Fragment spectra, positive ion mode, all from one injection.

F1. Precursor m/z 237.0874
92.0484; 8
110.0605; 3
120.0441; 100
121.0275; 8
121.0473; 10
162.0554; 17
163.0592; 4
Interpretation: Tentatively 2-[(4-acetamidobenzoyl)amino]acetic acid, CC(=O)Nc1ccc(C(=O)NCC(=O)O)cc1 (C11H12N2O4, [M+H]+). Likely class: Benzene and substituted derivatives. This scan alone may not settle the call. Retention 1.7 min.
Candidates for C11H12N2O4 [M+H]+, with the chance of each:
2-[(4-acetamidobenzoyl)amino]acetic acid, CC(=O)Nc1ccc(C(=O)NCC(=O)O)cc1: 0.67
something else: 0.33
Fragment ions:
m/z 92.0484 C6H6N+
m/z 120.0441 C7H6NO+
m/z 121.0275 C7H5O2+
m/z 162.0554 C9H8NO2+

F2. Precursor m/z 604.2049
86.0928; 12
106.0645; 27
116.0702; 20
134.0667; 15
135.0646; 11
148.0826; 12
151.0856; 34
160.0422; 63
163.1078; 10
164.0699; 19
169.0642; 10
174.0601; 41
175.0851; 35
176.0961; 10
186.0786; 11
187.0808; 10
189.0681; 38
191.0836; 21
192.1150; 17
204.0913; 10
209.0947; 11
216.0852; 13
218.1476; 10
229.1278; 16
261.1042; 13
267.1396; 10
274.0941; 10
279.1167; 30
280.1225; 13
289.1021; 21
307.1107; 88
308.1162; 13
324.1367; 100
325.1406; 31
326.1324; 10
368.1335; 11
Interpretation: Low-mass fragments fit 116.0702 C5H10NO2+, 106.0645 C7H8N+. Retention 1.4 min.

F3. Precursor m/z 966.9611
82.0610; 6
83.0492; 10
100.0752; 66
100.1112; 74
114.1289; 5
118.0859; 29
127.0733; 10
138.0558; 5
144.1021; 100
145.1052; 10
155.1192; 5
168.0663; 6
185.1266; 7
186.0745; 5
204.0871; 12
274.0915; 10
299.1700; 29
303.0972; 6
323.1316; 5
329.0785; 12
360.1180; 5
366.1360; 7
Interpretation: Low-mass fragments fit 118.0859 C5H12NO2+, 100.1112 C6H14N+. Retention 1.7 min.

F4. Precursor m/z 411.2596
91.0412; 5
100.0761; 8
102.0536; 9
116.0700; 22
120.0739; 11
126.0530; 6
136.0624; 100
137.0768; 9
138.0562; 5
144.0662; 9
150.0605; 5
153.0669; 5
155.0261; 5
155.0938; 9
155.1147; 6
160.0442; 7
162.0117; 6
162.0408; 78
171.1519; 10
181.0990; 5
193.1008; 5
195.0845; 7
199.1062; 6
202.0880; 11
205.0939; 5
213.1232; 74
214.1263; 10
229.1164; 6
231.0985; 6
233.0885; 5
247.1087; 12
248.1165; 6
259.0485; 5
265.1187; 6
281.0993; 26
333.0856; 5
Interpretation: Tentatively CC(C)C(N)C(=O)NC(C(=O)N1CCCC1C(=O)N1CCCC1C(=O)O)C(C)C or a related isomer (C20H34N4O5, [M+H]+). Retention 1.7 min.
Candidates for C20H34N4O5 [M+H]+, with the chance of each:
CC(C)C(N)C(=O)NC(C(=O)N1CCCC1C(=O)N1CCCC1C(=O)O)C(C)C: 0.59
something else: 0.41
Fragment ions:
m/z 100.0761 C5H10NO+
m/z 116.0700 C5H10NO2+
m/z 136.0624 C7H8N2O+•
m/z 144.0662 C6H10NO3+
m/z 193.1008 C15H13+
m/z 199.1062 C9H15N2O3+
m/z 213.1232 C10H17N2O3+
m/z 229.1164 C10H17N2O4+
m/z 231.0985 C9H15N2O5+
m/z 233.0885 C7H13N4O5+
m/z 265.1187 C13H17N2O4+
m/z 281.0993 C12H15N3O5+•

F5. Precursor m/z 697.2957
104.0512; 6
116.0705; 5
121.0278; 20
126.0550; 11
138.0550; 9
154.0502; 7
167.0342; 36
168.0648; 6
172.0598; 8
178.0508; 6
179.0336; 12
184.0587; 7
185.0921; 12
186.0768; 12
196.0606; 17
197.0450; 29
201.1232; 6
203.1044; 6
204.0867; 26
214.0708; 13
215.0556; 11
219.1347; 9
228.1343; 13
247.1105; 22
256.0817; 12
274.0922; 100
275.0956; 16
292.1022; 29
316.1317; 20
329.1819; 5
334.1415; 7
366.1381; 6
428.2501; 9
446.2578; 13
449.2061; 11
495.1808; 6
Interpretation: Low-mass fragments fit 154.0502 C7H8NO3+, 116.0705 C5H10NO2+. Retention 1.7 min.

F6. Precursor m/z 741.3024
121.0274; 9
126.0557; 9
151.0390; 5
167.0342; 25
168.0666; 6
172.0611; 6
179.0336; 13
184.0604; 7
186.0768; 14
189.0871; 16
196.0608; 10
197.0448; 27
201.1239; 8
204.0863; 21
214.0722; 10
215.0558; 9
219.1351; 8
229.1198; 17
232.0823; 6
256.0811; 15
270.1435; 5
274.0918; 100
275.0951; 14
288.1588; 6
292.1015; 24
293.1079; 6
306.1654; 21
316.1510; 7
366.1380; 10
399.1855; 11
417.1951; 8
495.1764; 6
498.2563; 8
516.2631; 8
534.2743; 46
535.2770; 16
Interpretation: Low-mass fragments fit 126.0557 C6H8NO2+. Formula candidates: C29H49N4O18+, score 0.12. Retention 1.6 min.

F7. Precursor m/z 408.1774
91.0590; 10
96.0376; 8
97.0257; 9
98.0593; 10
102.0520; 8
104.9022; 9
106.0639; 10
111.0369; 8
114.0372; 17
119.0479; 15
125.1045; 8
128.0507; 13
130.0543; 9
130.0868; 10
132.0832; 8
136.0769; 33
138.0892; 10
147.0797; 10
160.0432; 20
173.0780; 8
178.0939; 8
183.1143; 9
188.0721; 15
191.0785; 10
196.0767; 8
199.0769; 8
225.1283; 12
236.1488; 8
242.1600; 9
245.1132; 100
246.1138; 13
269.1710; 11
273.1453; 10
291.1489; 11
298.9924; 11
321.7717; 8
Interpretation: Tentative composition C19H26N3O7+. This scan alone may not settle the call. Retention 1.2 min.

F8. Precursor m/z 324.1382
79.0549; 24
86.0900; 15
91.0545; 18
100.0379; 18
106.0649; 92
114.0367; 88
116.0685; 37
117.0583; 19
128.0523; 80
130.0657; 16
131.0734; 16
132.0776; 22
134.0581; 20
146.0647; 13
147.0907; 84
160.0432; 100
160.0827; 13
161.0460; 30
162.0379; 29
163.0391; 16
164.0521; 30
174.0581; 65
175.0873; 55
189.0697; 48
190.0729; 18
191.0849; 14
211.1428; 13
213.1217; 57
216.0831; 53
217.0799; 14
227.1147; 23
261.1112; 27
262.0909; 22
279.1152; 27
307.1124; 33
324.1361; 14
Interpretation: [M+H]+ of C15H21N3O3S, probably CC1(C)SC(CNC(=O)C(N)c2ccccc2)NC1C(=O)O. Retention 1.3 min.
Candidates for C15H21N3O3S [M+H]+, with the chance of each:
CC1(C)SC(CNC(=O)C(N)c2ccccc2)NC1C(=O)O: 0.75
something else: 0.25
Fragment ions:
m/z 79.0549 C6H7+ from *c1ccccc1
m/z 91.0545 C7H7+ benzyl/tropylium
m/z 106.0649 C7H8N+ from *C(N)c1ccccc1
m/z 114.0367 C5H8NS+
m/z 128.0523 C6H10NS+
m/z 130.0657 C9H8N+
m/z 131.0734 C9H9N+•
m/z 147.0907 C9H11N2+
m/z 160.0432 C6H10NO2S+ from *C1NC(C(=O)O)C(C)(C)S1
m/z 162.0379 C9H8NS+
m/z 163.0391 C9H7O3+
m/z 164.0521 C9H10NS+
m/z 174.0581 C7H12NO2S+ from *CC1NC(C(=O)O)C(C)(C)S1
m/z 175.0873 C10H11N2O+
m/z 189.0697 C7H13N2O2S+ from *NCC1NC(C(=O)O)C(C)(C)S1
m/z 191.0849 C7H15N2O2S+ from *NCC1NC(C(=O)O)C(C)(C)S1
m/z 211.1428 C11H19N2O2+
m/z 213.1217 C10H17N2O3+
m/z 216.0831 C13H14NS+
m/z 217.0799 C12H13N2S+
m/z 261.1112 C13H15N3O3+•
m/z 262.0909 C14H16NO2S+
m/z 279.1152 C14H19N2O2S+
m/z 307.1124 C15H19N2O3S+
m/z 324.1361 C15H22N3O3S+ (precursor)

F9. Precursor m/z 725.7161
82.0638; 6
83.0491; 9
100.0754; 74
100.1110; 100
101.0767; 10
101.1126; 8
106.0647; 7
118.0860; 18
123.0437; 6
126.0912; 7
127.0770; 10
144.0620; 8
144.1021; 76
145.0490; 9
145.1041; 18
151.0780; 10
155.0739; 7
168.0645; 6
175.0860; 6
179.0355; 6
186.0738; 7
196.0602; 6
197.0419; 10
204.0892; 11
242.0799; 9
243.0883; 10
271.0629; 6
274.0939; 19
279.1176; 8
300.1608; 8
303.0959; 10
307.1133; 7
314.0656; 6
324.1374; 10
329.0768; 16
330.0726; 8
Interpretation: Low-mass fragments fit 118.0860 C5H12NO2+, 106.0647 C7H8N+, 100.1110 C6H14N+. Retention 1.6 min.

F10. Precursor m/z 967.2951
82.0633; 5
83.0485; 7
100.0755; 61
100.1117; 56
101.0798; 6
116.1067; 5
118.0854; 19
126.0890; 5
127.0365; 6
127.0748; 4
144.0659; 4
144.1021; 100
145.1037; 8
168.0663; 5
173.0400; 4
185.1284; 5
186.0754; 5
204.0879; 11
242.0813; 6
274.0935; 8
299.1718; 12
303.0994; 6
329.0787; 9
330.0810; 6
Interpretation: Low-mass fragments fit 144.1021 C7H14NO2+, 118.0854 C5H12NO2+, 100.1117 C6H14N+. Retention 1.7 min.

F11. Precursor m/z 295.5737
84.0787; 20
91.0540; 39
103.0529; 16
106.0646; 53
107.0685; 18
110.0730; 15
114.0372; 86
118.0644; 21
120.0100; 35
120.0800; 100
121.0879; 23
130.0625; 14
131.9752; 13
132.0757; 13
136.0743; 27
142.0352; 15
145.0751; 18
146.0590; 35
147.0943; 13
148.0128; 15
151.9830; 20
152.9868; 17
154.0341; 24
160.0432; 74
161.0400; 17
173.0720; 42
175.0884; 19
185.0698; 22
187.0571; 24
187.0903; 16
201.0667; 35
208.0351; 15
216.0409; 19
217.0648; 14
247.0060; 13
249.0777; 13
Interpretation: Low-mass fragments fit 91.0540 C7H7+. Often a marker: 91.0540 (benzyl or tropylium); isomers are possible. Retention 1.7 min.

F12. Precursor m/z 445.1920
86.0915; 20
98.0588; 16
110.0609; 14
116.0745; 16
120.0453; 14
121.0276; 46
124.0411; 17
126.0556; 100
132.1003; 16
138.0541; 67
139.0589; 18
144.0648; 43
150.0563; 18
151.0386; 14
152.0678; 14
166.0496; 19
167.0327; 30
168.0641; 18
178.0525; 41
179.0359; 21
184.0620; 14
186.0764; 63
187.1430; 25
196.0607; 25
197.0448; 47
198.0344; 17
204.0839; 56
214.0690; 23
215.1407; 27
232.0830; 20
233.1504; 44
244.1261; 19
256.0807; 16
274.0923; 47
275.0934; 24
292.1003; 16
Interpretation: Low-mass fragments fit 144.0648 C6H10NO3+, 126.0556 C6H8NO2+, 110.0609 C6H8NO+. Retention 1.2 min.

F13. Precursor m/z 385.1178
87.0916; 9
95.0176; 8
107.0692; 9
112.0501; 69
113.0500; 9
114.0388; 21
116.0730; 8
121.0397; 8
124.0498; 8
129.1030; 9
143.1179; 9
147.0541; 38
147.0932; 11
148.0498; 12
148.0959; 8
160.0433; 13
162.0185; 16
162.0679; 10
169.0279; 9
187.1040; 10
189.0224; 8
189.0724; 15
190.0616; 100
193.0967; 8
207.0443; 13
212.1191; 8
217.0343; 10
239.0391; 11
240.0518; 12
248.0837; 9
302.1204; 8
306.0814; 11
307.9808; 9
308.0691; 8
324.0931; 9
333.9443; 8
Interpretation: Low-mass fragments fit 148.0959 C6H14NO3+, 129.1030 C6H13N2O+, 124.0498 C5H6N3O+, 107.0692 C4H11O3+, 87.0916 C4H11N2+. Retention 1.4 min.

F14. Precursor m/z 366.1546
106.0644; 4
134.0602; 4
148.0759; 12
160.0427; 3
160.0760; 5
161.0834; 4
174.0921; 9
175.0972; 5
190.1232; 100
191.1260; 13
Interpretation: Likely formula C18H23NO7 ([M+H]+, ion C18H24NO7+). Retention 1.7 min.
Candidates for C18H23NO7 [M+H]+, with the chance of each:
CC(C)CC1=CC2C(OC(=O)C3OC(O)(CO)C(O)C3O)=CN=C2C=C1: 0.11
something else: 0.89
Fragment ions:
m/z 134.0602 C8H8NO+
m/z 148.0759 C9H10NO+
m/z 160.0760 C10H10NO+
m/z 174.0921 C11H12NO+
m/z 175.0972 C8H15O4+
m/z 190.1232 C12H16NO+

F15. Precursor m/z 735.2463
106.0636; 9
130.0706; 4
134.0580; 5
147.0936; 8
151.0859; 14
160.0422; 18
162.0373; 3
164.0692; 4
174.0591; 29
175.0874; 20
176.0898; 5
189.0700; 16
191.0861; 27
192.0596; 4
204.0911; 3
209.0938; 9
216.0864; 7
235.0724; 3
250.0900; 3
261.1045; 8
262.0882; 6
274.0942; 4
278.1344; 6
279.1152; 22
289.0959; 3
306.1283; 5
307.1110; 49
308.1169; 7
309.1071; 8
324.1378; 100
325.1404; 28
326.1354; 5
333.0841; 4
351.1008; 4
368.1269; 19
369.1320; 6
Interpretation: Tentative composition C32H43N6O10S2+. Likely class: Carboxylic acids and derivatives. Retention 1.3 min.
Candidates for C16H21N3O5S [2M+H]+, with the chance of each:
CC1(C)SC(C(NC(=O)C(N)c2ccccc2)C(=O)O)NC1C(=O)O: 0.30
something else: 0.70
Fragment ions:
m/z 147.0936 C6H15N2S+
m/z 151.0859 C8H11N2O+
m/z 160.0422 C6H10NO2S+
m/z 174.0591 C7H12NO2S+
m/z 175.0874 C10H11N2O+
m/z 191.0861 C15H11+

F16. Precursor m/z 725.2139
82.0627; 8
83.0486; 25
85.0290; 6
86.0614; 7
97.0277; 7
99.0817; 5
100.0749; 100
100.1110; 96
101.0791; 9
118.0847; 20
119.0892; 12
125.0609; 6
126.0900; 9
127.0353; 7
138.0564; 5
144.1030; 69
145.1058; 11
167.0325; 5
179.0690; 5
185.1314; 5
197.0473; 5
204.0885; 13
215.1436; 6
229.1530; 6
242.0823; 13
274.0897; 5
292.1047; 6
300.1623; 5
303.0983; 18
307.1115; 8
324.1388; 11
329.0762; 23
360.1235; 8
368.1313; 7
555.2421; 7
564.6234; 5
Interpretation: Low-mass fragments fit 100.1110 C6H14N+, 85.0290 C4H5O2+. Retention 1.6 min.

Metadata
Sample origin: Mus musculus
MS platform: impact
Genotype: ApoE knockout
Material: feces
Data set: ApoE-Knockout Mice Hypoxia Antibiotics
